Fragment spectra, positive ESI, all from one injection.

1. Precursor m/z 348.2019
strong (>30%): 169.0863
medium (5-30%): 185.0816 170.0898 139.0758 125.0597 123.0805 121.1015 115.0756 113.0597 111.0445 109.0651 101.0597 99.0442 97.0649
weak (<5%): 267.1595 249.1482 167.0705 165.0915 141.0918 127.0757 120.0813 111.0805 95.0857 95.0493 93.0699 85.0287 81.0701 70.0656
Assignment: Likely formula C16H26O7 ([M+NH4]+, ion C16H30NO7+). tR 2.7 min.
Fragment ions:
- 95.0493 = C6H7O+
- 97.0649 = C6H9O+
- 99.0442 = C5H7O2+
- 101.0597 = C5H9O2+
- 109.0651 = C7H9O+
- 111.0445 = C6H7O2+
- 113.0597 = C6H9O2+
- 115.0756 = C6H11O2+
- 121.1015 = C9H13+
- 125.0597 = C7H9O2+
- 139.0758 = C8H11O2+
- 169.0863 = C9H13O3+
- 185.0816 = C9H13O4+

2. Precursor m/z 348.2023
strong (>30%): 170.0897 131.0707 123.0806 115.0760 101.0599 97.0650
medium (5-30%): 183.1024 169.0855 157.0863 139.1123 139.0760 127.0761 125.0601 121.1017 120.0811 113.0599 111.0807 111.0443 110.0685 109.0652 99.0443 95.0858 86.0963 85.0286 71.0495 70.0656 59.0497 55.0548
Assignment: Tentative composition C16H30NO7+. tR 2.7 min.
Fragment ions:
- 55.0548 = C4H7+
- 59.0497 = C3H7O+
- 71.0495 = C4H7O+
- 85.0286 = C4H5O2+
- 95.0858 = C7H11+
- 97.0650 = C6H9O+
- 99.0443 = C5H7O2+
- 101.0599 = C5H9O2+
- 109.0652 = C7H9O+
- 111.0443 = C6H7O2+
- 111.0807 = C7H11O+
- 113.0599 = C6H9O2+
- 115.0760 = C6H11O2+
- 121.1017 = C9H13+
- 125.0601 = C7H9O2+
- 127.0761 = C7H11O2+
- 131.0707 = C6H11O3+
- 139.0760 = C8H11O2+
- 139.1123 = C9H15O+
- 157.0863 = C8H13O3+
- 169.0855 = C9H13O3+
- 183.1024 = C10H15O3+

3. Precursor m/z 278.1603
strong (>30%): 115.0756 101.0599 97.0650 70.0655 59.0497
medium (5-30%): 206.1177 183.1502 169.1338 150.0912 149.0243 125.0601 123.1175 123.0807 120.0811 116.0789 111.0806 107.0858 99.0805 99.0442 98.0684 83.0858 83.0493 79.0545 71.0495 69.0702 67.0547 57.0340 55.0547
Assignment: Ion formula C12H24NO6+; adduct and structure open. This scan alone may not settle the call. tR 2.7 min.
Fragment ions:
- 55.0547 = C4H7+
- 57.0340 = C3H5O+
- 59.0497 = C3H7O+
- 67.0547 = C5H7+
- 69.0702 = C5H9+
- 71.0495 = C4H7O+
- 79.0545 = C6H7+
- 83.0493 = C5H7O+
- 83.0858 = C6H11+
- 97.0650 = C6H9O+
- 99.0442 = C5H7O2+
- 99.0805 = C6H11O+
- 101.0599 = C5H9O2+
- 107.0858 = C8H11+
- 111.0806 = C7H11O+
- 115.0756 = C6H11O2+
- 123.1175 = C9H15+
- 125.0601 = C7H9O2+
- 149.0243 = C8H5O3+
- 150.0912 = C9H12NO+
- 206.1177 = C12H16NO2+

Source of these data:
Species: Homo sapiens
Mass spectrometer: Q Exactive
Sample: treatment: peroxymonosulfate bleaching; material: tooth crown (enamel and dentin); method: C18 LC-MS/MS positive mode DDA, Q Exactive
Project: phase 3 300 human teeth samples
MassIVE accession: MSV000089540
